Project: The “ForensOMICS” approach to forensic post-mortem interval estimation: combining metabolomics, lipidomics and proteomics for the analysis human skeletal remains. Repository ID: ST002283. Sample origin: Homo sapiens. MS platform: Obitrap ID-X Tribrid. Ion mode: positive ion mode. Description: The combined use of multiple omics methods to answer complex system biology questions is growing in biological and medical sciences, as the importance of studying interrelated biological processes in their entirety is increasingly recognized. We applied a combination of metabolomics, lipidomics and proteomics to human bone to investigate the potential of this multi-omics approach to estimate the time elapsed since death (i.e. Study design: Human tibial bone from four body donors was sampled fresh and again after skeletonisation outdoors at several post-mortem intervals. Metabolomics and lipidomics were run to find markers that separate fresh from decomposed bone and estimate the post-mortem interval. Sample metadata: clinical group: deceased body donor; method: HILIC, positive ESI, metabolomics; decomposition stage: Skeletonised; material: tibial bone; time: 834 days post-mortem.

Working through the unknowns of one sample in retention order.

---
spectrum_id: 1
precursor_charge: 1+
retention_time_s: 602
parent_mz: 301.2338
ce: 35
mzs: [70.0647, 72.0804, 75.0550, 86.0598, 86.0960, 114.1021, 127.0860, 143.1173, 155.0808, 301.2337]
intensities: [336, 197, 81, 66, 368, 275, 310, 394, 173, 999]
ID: Likely formula C13H28N6O2 ([M+H]+, ion C13H29N6O2+). The call may need more than this one scan.
Candidates for C13H28N6O2 [M+H]+, with the chance of each: CC(C)CCNC(=O)CNC(=O)C(N)CCCN=C(N)N (in silico): 0.06; CCC(C)CNC(=O)CNC(=O)C(N)CCCN=C(N)N (in silico): 0.06; other: 0.88
Assigned peaks: 70.0647 C4H8N+; 72.0804 C4H10N+; 75.0550 C2H7N2O+; 86.0598 C4H8NO+; 86.0960 C5H12N+; 114.1021 C5H12N3+; 127.0860 C6H11N2O+; 143.1173 C7H15N2O+; 155.0808 C7H11N2O2+; 301.2337 C13H29N6O2+ (precursor)

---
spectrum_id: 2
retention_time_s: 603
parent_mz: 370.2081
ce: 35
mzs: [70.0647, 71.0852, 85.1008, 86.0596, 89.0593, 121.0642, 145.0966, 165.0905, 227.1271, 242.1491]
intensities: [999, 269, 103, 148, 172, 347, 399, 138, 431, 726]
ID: No formula scored well. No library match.

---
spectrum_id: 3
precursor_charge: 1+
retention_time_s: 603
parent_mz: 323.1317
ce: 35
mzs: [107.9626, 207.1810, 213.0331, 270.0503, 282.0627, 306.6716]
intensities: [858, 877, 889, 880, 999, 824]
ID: The ion is C12H20N4NaO5+. Another ion of the same compound would help confirm this. Some main peaks are unassigned, so the spectrum may be mixed.
